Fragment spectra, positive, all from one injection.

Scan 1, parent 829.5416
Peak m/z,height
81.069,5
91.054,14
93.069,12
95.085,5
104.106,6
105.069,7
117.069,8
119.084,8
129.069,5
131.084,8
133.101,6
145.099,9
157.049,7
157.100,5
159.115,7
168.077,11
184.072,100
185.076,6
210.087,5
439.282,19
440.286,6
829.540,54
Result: Small ions: 133.101 C10H13+, 104.106 C5H14NO+. RT = 17.4 min

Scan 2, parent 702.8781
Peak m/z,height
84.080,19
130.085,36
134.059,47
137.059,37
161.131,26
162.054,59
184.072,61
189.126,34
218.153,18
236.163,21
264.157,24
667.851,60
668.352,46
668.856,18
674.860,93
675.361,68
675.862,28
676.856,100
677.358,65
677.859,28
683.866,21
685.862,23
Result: Small ions: 84.080 C5H10N+. Commonly read as 84.080 (lysine or pipecolate immonium), though other structures fit. RT = 15.1 min

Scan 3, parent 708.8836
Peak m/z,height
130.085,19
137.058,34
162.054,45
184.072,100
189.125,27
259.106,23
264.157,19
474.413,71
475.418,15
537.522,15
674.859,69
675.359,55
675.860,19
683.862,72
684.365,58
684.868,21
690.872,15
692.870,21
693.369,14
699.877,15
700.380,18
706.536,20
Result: Mass differences fit H2O to 690.872. RT = 15.1 min

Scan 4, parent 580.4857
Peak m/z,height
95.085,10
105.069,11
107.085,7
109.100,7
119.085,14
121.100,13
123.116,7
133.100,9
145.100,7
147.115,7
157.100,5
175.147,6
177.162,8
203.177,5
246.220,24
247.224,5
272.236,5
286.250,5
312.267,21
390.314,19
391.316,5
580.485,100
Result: Small ions: 95.085 C7H11+. RT = 17.3 min

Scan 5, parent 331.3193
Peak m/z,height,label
71.085,23,C5H11+
75.044,43,C3H7O2+
85.100,38,C6H13+
93.054,100,C3H9O3+
99.116,14,C7H15+
113.131,11,C8H17+
127.146,11,C9H19+
155.178,5,C11H23+
Result: Likely the lipid MG O-17:0 (C20H42O3, [M+H]+). (p = 0.73). RT = 15.3 min

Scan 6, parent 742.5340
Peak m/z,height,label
86.096,6,C5H12N+
124.999,3,
146.980,24,
162.111,4,C7H16NO3+
184.072,100,C5H15NO4P+
185.075,5,
381.295,87,C23H41O4+
382.299,24,
383.301,3,
537.485,4,C34H65O4+
559.468,2,
739.689,16,
740.636,5,
740.691,12,
742.533,23,precursor
Result: Tentative composition C41H77NO8P+. RT = 15.8 min

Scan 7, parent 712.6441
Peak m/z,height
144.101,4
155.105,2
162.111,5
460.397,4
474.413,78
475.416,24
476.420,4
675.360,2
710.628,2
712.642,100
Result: Candidate ion formulas, none certain: C43H86NO6+ (score 0.63, explains 85%). If C43H86NO6+: fragment formulas: 474.413 C27H56NO5+, 460.397 C26H54NO5+, 162.111 C7H16NO3+. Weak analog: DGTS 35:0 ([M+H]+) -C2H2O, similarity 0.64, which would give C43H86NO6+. RT = 16.1 min

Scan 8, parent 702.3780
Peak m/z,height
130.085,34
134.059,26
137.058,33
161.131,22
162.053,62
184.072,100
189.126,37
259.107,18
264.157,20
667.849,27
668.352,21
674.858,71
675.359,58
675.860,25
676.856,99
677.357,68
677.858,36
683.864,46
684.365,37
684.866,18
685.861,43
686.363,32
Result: Mass differences fit H2O to 684.365, HCN to 675.359. RT = 15.4 min

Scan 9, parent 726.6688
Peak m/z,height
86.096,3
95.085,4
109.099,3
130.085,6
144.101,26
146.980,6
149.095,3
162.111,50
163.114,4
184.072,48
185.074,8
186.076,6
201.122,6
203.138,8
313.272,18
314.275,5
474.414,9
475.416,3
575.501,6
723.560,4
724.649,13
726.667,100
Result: Small ions: 86.096 C5H12N+. RT = 15.2 min

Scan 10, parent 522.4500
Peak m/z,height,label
81.070,4,C6H9+
85.028,56,C4H5O2+
95.085,4,C7H11+
144.101,6,C7H14NO2+
522.450,100,precursor
Result: Tentatively the lipid CAR 25:2 (C32H59NO4, [M+H]+). (p = 0.50). RT = 16.0 min

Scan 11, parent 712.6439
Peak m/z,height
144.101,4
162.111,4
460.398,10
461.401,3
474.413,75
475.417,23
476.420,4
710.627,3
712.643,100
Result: Candidate ion formulas, none certain: C43H86NO6+ (score 0.76, explains 87%). If C43H86NO6+: peaks explained: 474.413 C27H56NO5+, 460.398 C26H54NO5+, 162.111 C7H16NO3+. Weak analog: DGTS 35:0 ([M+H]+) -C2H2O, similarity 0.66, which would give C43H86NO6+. RT = 16.7 min

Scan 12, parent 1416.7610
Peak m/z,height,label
778.395,6,
1384.724,6,C65H102N13O20+ loss of CH4O
1385.732,5,
1416.755,100,precursor
Result: Tentative composition C66H106N13O21+. Class: Peptidomimetics. (p = 0.86). RT = 15.3 min

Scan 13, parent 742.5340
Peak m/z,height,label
81.069,3,
83.085,3,
86.096,19,C5H12N+
95.084,6,C7H11+
97.101,3,
109.100,4,C8H13+
123.116,3,
137.131,2,
146.980,100,C2H5NaO4P+
162.111,4,C7H16NO3+
184.072,57,
185.075,3,
441.237,2,
537.486,19,
538.489,7,
559.468,10,
560.472,4,
683.461,3,
739.689,17,
740.638,4,
740.692,11,
742.532,72,precursor
Result: Likely the lipid PC 31:0 (C39H78NO8P, [M+Na]+). (p = 0.78). RT = 15.2 min

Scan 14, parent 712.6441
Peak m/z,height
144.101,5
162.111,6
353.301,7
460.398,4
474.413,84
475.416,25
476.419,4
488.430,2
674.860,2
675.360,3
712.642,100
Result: Candidate ion formulas, none certain: C43H86NO6+ (score 0.81, explains 76%). If C43H86NO6+: peaks explained: 474.413 C27H56NO5+, 460.398 C26H54NO5+, 353.301 C22H41O3+, 162.111 C7H16NO3+. RT = 15.5 min

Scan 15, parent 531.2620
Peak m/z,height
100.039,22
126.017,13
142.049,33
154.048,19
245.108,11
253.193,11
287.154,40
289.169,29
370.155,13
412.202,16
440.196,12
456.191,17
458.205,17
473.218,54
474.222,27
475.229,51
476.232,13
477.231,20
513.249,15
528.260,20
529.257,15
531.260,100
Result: Mass differences fit H2O to 513.249, 3 H2O to 477.231, C3H9NO2 to 440.196. RT = 15.6 min

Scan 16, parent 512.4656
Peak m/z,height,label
85.028,54,C4H5O2+
144.101,5,C7H14NO2+
512.465,100,precursor
Result: Tentative composition C31H62NO4+. Class: Fatty Acyls. (p = 0.73). RT = 17.2 min

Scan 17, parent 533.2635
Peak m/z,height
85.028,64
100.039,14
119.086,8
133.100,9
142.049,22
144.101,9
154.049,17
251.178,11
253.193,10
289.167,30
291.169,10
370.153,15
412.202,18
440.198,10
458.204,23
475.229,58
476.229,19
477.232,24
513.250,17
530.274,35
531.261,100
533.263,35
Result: Small ions: 119.086 C9H11+, 100.039 C4H6NO2+. RT = 16.6 min

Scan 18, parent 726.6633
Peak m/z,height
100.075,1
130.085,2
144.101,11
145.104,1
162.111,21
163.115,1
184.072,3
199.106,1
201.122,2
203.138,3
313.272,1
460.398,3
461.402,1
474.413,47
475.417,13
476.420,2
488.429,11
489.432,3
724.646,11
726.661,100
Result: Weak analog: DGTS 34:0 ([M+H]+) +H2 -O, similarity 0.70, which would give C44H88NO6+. RT = 17.0 min

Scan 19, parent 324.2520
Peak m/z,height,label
95.085,6,C7H11+
126.054,14,C6H8NO2+
140.070,9,C7H10NO2+
152.069,6,C8H10NO2+
166.084,8,C9H12NO2+
324.251,100,precursor
Result: Likely formula C19H33NO3 ([M+H]+, ion C19H34NO3+). (p = 0.88). RT = 15.5 min.
Structure candidates for C19H33NO3 [M+H]+, most likely first: melophlin B, CCCCCCCCC(C)CCC(O)=C1C(=O)C(C)N(C)C1=O, p=0.05 | CC(C)CCCCCCCCCCC(O)=C1C(=O)CN(C)C1=O, p=0.05 | Melophlin C, CCCCCCCC(C)CCCC(O)=C1C(=O)C(C)N(C)C1=O, p=0.04 | something else, p=0.86

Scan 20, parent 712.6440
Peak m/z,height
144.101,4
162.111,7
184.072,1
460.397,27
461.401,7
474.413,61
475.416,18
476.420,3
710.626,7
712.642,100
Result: Candidate ion formulas, none certain: C43H86NO6+ (score 0.74, explains 89%). If C43H86NO6+: fragments: 474.413 C27H56NO5+, 460.397 C26H54NO5+, 162.111 C7H16NO3+. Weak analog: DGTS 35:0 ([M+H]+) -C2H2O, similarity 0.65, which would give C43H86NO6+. RT = 17.3 min

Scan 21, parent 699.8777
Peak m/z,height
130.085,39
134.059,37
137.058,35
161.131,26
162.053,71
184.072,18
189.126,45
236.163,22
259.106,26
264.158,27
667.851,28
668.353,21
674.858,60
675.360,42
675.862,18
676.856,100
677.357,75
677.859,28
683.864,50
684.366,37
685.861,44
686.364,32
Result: Mass differences fit CH4O to 667.851. RT = 15.3 min

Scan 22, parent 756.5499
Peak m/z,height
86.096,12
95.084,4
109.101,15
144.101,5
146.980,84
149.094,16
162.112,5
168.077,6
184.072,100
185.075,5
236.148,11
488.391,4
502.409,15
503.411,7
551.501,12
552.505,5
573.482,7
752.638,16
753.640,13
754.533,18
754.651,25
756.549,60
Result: Likely the lipid PC 34:3 (C42H78NO8P, [M+H]+). RT = 15.2 min

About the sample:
Source: Corallistidae (sponge)
Preparation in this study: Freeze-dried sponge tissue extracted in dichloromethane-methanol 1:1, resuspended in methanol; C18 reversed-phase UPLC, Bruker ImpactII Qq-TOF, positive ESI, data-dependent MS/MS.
Material: frozen sponge tissue
Setting: Solomon Islands
Method: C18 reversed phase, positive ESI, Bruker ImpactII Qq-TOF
Extract: dichloromethane-methanol (1:1)
Project: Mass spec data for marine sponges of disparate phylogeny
